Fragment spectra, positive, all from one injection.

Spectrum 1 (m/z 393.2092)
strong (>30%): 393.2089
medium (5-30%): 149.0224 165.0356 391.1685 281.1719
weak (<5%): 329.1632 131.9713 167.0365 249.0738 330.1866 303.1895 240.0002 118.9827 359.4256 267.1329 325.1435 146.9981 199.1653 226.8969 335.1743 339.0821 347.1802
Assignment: Ion formula probably C16H34NaO9+. This ion alone may not settle the call. tR 1.6 min.

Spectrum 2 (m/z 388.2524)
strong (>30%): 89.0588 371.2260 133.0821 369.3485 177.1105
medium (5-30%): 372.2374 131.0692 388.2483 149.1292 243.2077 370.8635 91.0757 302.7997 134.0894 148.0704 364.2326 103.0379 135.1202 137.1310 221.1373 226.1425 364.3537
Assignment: [M+NH4]+ of C16H34O9, probably Octaethylene glycol, OCCOCCOCCOCCOCCOCCOCCOCCO. Some main peaks are unassigned, so the spectrum may be mixed. tR 1.5 min.

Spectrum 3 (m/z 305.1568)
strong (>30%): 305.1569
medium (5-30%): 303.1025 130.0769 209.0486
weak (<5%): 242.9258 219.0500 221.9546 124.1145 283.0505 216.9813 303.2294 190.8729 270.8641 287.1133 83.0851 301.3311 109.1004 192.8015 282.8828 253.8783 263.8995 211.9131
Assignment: Ion formula probably C12H26NaO7+. This ion alone may not settle the call. tR 1.8 min.

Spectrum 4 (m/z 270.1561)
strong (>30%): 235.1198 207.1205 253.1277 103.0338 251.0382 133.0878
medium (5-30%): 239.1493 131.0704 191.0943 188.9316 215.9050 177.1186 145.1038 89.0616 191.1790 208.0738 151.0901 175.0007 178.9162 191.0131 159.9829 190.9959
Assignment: Mass differences fit NH3 to 253.1277. No confident formula. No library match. tR 1.1 min.

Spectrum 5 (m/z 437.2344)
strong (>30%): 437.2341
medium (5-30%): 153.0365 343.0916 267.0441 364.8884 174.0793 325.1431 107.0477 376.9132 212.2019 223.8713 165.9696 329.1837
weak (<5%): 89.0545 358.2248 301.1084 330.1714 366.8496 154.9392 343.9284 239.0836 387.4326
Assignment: Ion formula probably C18H38NaO10+. This ion alone may not settle the call. tR 2.0 min.

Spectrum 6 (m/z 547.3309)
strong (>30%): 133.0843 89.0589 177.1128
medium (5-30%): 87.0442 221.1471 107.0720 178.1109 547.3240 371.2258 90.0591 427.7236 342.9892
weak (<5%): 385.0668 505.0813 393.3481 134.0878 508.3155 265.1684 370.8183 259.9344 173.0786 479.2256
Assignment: [M+H]+ of C24H50O13, probably dodecaethylene glycol, OCCOCCOCCOCCOCCOCCOCCOCCOCCOCCOCCOCCO. Class: Organooxygen compounds. (p = 0.83). tR 0.8 min.
Fragment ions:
87.0442: C4H7O2+
89.0589: C4H9O2+
133.0843: C6H13O3+
371.2258: C16H35O9+
547.3240: C24H51O13+ precursor
Chance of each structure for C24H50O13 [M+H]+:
dodecaethylene glycol, OCCOCCOCCOCCOCCOCCOCCOCCOCCOCCOCCOCCO (83%)
OCCOCCOCCOCCOCCOCCCCOCCOCCOCCOCCOCCOO (5%)
none of these (12%)

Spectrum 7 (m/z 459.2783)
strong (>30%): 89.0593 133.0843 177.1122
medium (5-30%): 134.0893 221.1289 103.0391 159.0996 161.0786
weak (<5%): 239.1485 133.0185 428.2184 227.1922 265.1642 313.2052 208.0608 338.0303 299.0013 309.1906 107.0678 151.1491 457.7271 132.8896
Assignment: Tentatively decaethylene glycol, OCCOCCOCCOCCOCCOCCOCCOCCOCCOCCO (C20H42O11, [M+H]+). Class: Organooxygen compounds. (p = 0.65). tR 0.7 min.
Fragment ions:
89.0593: C4H9O2+
103.0391: C4H7O3+
133.0843: C6H13O3+
239.1485: C10H23O6+
265.1642: C12H25O6+
Chance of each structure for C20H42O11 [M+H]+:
decaethylene glycol, OCCOCCOCCOCCOCCOCCOCCOCCOCCOCCO (65%)
none of these (35%)

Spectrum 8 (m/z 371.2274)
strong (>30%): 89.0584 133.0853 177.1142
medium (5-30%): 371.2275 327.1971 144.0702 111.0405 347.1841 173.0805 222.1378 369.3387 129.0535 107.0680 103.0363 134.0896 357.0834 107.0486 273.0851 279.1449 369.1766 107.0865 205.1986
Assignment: Ion formula probably C16H35O9+. (p = 0.82). tR 0.7 min.
Fragment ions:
89.0584: C4H9O2+
107.0486: C7H7O+
129.0535: C6H9O3+
133.0853: C6H13O3+
173.0805: C8H13O4+
371.2275: C16H35O9+ precursor

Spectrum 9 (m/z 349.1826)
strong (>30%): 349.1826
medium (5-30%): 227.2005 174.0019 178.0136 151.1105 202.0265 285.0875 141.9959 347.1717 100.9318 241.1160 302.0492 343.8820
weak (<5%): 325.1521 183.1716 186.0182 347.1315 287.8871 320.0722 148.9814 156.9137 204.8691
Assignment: Ion formula C14H30NaO8+; adduct and structure open. This ion alone may not settle the call. tR 1.1 min.

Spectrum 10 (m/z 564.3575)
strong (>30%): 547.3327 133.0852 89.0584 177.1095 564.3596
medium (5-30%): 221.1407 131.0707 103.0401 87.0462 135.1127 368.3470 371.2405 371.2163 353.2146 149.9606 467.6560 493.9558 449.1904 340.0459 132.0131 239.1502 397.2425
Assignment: Ion formula C24H54NO13+; adduct and structure open. This scan alone may not settle the call. tR 0.8 min.

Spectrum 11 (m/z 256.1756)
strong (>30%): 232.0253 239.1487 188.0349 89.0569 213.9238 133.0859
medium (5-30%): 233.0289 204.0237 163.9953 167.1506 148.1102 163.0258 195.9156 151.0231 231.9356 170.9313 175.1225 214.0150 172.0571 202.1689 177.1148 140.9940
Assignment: Mass differences fit NH3 to 239.1487. No confident formula. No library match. tR 1.0 min.

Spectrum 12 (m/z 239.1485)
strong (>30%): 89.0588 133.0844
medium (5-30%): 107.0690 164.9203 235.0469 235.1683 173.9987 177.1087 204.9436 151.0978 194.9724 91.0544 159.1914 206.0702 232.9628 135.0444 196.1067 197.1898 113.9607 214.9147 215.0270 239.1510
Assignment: Tentatively pentaethylene glycol, OCCOCCOCCOCCOCCO or a related isomer (C10H22O6, [M+H]+). (p = 0.58). tR 0.9 min.
Fragment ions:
89.0588: C4H9O2+
91.0544: C7H7+
107.0690: C4H11O3+
133.0844: C6H13O3+
Chance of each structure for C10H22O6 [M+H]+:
pentaethylene glycol, OCCOCCOCCOCCOCCO (43%)
none of these (57%)

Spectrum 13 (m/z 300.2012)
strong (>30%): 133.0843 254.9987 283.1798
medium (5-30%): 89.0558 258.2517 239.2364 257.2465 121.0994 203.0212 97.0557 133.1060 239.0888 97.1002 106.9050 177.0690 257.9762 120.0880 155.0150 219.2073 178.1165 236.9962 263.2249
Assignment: Ion formula probably C12H30NO7+. This scan alone may not settle the call. Some main peaks are unassigned, so the spectrum may be mixed. tR 0.9 min.

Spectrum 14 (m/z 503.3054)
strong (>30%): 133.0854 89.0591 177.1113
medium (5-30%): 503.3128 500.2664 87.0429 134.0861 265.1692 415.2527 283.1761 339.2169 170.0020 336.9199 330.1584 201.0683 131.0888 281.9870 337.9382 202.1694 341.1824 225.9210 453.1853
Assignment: [M+H]+ of C22H46O12, probably undecaethylene glycol, OCCOCCOCCOCCOCCOCCOCCOCCOCCOCCOCCO. (p = 0.89). tR 0.8 min.
Fragment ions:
87.0429: C4H7O2+
89.0591: C4H9O2+
133.0854: C6H13O3+
177.1113: C8H17O4+
201.0683: C16H9+
415.2527: C18H39O10+ loss of C4H8O2
Chance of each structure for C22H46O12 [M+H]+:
undecaethylene glycol, OCCOCCOCCOCCOCCOCCOCCOCCOCCOCCOCCO (89%)
none of these (11%)

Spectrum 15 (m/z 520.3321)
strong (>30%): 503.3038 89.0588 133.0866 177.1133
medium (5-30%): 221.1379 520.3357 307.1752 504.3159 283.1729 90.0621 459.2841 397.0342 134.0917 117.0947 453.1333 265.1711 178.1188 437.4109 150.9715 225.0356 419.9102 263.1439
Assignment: Ion formula C22H50NO12+; adduct and structure open. This scan alone may not settle the call. (p = 0.95). tR 0.8 min.
Fragment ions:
89.0588: C4H9O2+
177.1133: C11H15NO+•
221.1379: C10H21O5+
283.1729: C12H27O7+
503.3038: C22H47O12+ loss of NH3
520.3357: C22H50NO12+ precursor

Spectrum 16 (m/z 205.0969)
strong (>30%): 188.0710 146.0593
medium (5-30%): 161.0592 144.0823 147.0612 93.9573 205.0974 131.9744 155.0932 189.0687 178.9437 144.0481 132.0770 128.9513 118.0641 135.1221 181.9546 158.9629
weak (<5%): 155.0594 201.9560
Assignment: Ion formula C11H13N2O2+; adduct and structure open. This scan alone may not settle the call. tR 1.2 min.

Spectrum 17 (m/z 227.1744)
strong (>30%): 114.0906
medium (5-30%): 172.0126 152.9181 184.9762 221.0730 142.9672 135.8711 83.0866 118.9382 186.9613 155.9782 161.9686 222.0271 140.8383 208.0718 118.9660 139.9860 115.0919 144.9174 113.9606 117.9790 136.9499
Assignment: Ion formula probably C12H23N2O2+. (p = 0.57). tR 1.0 min.
Fragment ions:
114.0906: C6H12NO+

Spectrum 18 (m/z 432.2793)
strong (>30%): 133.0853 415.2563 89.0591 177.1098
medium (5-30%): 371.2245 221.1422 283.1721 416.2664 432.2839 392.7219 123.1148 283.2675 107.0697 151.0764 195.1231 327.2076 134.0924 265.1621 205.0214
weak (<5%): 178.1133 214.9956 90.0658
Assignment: Ion formula probably C18H42NO10+. This scan alone may not settle the call. (p = 0.80). tR 0.7 min.
Fragment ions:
89.0591: C4H9O2+
107.0697: C4H11O3+
133.0853: C6H13O3+
283.1721: C12H27O7+
371.2245: C16H35O9+ loss of C2H7NO

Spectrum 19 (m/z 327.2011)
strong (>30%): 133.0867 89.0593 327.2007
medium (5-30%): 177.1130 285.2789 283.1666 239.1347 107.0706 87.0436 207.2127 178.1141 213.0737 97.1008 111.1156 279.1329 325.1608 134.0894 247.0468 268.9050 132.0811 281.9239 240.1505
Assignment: Ion formula probably C14H31O8+. Possibly formed in the source. tR 0.7 min.

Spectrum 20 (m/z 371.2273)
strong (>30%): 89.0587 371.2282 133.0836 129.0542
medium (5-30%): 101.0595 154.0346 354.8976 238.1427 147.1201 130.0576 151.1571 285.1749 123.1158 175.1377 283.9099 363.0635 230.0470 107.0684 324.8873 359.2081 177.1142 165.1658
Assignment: Low-mass fragments fit 129.0542 C6H9O3+, 123.1158 C9H15+, 101.0595 C5H9O2+, 89.0587 C4H9O2+. Commonly read as 89.0587 (polyethylene glycol unit), though other structures fit. No confident formula. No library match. tR 1.2 min.

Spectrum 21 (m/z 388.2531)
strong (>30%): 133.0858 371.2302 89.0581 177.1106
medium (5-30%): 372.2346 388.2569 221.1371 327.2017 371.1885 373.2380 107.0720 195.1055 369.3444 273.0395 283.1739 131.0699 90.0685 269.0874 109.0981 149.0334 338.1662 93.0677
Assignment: Ion formula probably C16H38NO9+. This scan alone may not settle the call. tR 0.7 min.

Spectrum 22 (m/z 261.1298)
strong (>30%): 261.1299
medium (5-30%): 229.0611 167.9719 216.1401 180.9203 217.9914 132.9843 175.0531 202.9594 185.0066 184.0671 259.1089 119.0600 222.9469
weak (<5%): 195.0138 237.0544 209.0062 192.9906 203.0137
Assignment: Ion formula probably C10H22NaO6+. This ion alone may not settle the call. tR 1.8 min.

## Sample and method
Organism or sample type: Homo sapiens
MS platform: maXis
Preparation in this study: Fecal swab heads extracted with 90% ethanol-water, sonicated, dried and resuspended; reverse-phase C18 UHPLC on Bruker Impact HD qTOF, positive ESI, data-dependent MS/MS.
Run details: extract: 90% ethanol-water; material: feces (swab extract)
Study: AMG Veg 500 09222016
